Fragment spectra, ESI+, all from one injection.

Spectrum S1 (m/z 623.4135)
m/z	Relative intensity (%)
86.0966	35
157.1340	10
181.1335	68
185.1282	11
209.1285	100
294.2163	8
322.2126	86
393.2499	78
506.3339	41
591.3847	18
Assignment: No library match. Formula candidates: C31H55N6O7+ 0.10. Losses from the precursor: CH4O to 591.3847. Small ions: 157.1340 C8H17N2O+, 86.0966 C5H12N+. RT 13.7 min.

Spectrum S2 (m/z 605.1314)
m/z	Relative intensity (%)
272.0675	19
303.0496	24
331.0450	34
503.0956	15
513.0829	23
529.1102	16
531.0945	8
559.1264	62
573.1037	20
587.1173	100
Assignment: C31H25O13+; most likely C31H24O13 as [M+H]+. No structure assigned. RT 13.7 min.
Peak formulas, by exact mass: m/z 272.0675 C15H12O5+• | m/z 303.0496 C15H11O7+ | m/z 331.0450 C16H11O8+ | m/z 503.0956 C27H19O10+ | m/z 513.0829 C28H17O10+ loss of C3H8O3 | m/z 531.0945 C28H19O11+ loss of C3H6O2 | m/z 559.1264 C30H23O11+ loss of CH2O2 | m/z 573.1037 C30H21O12+ loss of CH4O | m/z 587.1173 C31H23O12+ loss of H2O

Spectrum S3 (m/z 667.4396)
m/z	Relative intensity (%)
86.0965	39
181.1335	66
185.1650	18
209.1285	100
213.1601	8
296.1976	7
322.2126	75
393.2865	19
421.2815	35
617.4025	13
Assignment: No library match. Formula: undetermined. Small ions: 86.0965 C5H12N+. RT 13.8 min.

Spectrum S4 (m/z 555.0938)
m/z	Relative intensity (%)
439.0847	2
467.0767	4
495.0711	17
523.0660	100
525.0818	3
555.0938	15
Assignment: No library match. Formula candidates: C30H19O11+ 0.66. Under C30H19O11+: assigned ions: 523.0660 C29H15O10+, 495.0711 C28H15O9+, 467.0767 C27H15O8+. Losses from the precursor: CH4O to 523.0660, C2H4O2 to 495.0711. RT 13.9 min.

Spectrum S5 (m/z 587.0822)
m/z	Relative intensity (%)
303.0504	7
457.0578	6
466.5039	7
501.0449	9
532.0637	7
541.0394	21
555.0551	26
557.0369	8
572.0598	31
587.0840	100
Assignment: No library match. Formula candidates: C30H19O13+ 0.49. Losses from the precursor: CH4O to 555.0551, C2H6O to 541.0394. RT 13.9 min.

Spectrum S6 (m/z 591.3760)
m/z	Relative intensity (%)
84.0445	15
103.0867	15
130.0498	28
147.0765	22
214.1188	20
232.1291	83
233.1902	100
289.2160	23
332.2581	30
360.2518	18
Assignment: C31H51N4O7+; most likely C31H50N4O7 as [M+H]+. No structure assigned. Another ion of the same compound would help confirm this. RT 14.4 min.
Peak formulas, by exact mass: m/z 84.0445 C4H6NO+ | m/z 103.0867 C4H11N2O+ | m/z 130.0498 C5H8NO3+ | m/z 147.0765 C5H11N2O3+ | m/z 214.1188 C9H16N3O3+ | m/z 232.1291 C9H18N3O4+ | m/z 233.1902 C16H25O+ | m/z 289.2160 C19H29O2+ | m/z 332.2581 C21H34NO2+

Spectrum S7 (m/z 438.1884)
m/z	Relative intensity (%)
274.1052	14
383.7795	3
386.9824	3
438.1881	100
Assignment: C23H29NNaO6+; most likely C23H29NO6 as [M+Na]+. No structure assigned. Another ion of the same compound would help confirm this. RT 14.4 min.
Peak formulas, by exact mass: m/z 274.1052 C13H17NNaO4+ | m/z 438.1881 C23H29NNaO6+ precursor

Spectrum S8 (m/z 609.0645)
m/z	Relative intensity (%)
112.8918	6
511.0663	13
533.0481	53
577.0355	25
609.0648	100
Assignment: C30H18NaO13+; most likely C30H18O13 as [M+Na]+. No structure assigned. Another ion of the same compound would help confirm this. RT 14.4 min.

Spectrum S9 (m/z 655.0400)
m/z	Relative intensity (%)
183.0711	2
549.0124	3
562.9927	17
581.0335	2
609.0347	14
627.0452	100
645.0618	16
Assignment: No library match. Formula candidates: C20H19N2O23+ 0.16. Losses from the precursor: CO to 627.0452, CH2O2 to 609.0347. RT 14.5 min.

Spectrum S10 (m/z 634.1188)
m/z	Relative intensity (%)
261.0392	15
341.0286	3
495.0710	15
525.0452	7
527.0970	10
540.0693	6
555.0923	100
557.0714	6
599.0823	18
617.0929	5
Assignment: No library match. Formula candidates: C31H24NO14+ 0.76. Top candidate: [M+NH4]+ of C31H20O14. Under C31H24NO14+: fragment formulas: 617.0929 C31H21O14+, 599.0823 C31H19O13+, 557.0714 C29H17O12+, 555.0923 C30H19O11+, 527.0970 C29H19O10+, 495.0710 C28H15O9+, 261.0392 C13H9O6+. Losses from the precursor: H2O + NH3 to 599.0823. RT 14.6 min.

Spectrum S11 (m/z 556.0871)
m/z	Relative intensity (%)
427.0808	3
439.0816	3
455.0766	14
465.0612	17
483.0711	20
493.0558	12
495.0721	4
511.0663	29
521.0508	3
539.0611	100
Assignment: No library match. Formula candidates: C29H18NO11+ 0.71. Top candidate: [M+NH4]+ of C29H14O11. Under C29H18NO11+: peaks explained: 539.0611 C29H15O11+, 511.0663 C28H15O10+, 495.0721 C28H15O9+, 483.0711 C27H15O9+, 455.0766 C26H15O8+. Losses from the precursor: NH3 to 539.0611, CH3NO to 511.0663. RT 14.6 min.

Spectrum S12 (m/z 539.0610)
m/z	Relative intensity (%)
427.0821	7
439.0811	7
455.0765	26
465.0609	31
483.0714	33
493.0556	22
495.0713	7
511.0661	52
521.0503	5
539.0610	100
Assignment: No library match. Formula candidates: C21H19N2O13S+ 0.28; C17H19N2O18+ 0.25; C15H20N2NaO18+ 0.11. Losses from the precursor: CO to 511.0661, CO2 to 495.0713, CH2O2 to 493.0556, C2H2O3 to 465.0609. RT 14.6 min.

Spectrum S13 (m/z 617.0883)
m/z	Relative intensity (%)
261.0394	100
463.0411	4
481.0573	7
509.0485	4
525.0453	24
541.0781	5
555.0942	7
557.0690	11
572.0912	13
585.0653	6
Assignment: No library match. Formula candidates: C29H22NaO14+ 0.14. Losses from the precursor: C2H4O2 to 557.0690. RT 14.7 min.

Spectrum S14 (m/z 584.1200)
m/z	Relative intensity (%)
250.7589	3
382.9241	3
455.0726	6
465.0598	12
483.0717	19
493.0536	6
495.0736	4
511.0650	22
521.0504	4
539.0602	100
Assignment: Best ion formula, uncertain: C31H22NO11+. Another ion of the same compound would help confirm this. RT 14.7 min.
Peak formulas, by exact mass: m/z 483.0717 C27H15O9+ | m/z 511.0650 C28H15O10+ loss of C3H7NO | m/z 539.0602 C29H15O11+ loss of C2H7N

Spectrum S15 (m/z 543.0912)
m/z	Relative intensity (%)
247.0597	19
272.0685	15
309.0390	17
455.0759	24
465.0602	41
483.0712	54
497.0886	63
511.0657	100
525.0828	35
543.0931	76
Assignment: C29H19O11+; most likely C29H18O11 as [M+H]+. No structure assigned. RT 14.7 min.
Peak formulas, by exact mass: m/z 247.0597 C13H11O5+ | m/z 272.0685 C15H12O5+• | m/z 309.0390 C17H9O6+ | m/z 455.0759 C26H15O8+ loss of C3H4O3 | m/z 483.0712 C27H15O9+ loss of C2H4O2 | m/z 497.0886 C28H17O9+ loss of CH2O2 | m/z 511.0657 C28H15O10+ loss of CH4O | m/z 525.0828 C29H17O10+ loss of H2O | m/z 543.0931 C29H19O11+ precursor

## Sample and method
Organism: Fusarium culmorum
Acquired on: Q-Exactive
Preparation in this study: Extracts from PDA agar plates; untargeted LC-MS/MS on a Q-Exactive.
Medium: PDA agar
Treatment: monoculture
Title: Fusarium - Serratia Interaction
